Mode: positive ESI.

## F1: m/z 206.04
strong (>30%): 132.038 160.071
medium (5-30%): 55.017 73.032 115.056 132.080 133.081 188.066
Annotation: Likely inorganic or metal-containing ion. This scan alone may not settle the call. It comes off at 4.5 min.

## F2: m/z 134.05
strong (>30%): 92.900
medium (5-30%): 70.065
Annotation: Likely inorganic or metal-containing ion. This scan alone may not settle the call. It comes off at 4.5 min.

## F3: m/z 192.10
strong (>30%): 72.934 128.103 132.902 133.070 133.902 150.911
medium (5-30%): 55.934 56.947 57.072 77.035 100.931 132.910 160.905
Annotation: Likely inorganic or metal-containing ion. This scan alone may not settle the call. It comes off at 4.5 min.

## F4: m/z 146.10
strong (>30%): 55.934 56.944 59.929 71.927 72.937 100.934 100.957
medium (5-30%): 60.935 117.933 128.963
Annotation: Likely inorganic or metal-containing ion. It comes off at 4.5 min.

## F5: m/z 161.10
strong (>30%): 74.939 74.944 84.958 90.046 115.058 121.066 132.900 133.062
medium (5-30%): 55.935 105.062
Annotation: Likely inorganic or metal-containing ion. This scan alone may not settle the call. It comes off at 4.5 min.

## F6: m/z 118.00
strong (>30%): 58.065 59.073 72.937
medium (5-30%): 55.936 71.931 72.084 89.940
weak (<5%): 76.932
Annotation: Likely inorganic or metal-containing ion. It comes off at 4.5 min.

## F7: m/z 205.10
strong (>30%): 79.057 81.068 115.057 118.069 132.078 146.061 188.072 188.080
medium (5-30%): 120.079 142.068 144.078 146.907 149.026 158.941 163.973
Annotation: Likely inorganic or metal-containing ion. This scan alone may not settle the call. It comes off at 4.5 min.

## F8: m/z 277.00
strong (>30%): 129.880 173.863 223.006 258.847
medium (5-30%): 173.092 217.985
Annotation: Likely inorganic or metal-containing ion. This scan alone may not settle the call. The spectrum may be mixed. It comes off at 4.5 min.

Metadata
Sample origin: Mus musculus
Instrument: ABI Sciex 5600 TripleTOF
Preparation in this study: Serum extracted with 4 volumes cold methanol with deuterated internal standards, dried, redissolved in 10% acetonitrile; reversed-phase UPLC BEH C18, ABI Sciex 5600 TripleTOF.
Sample: genotype: wild type; treatment: none (chow diet); material: serum; chromatography: Reversed phase; ACQUITY UPLC BEH C18 (100 x 2.1mm,1.7um)
Project: Six tryptophan metabolites in mouse serum
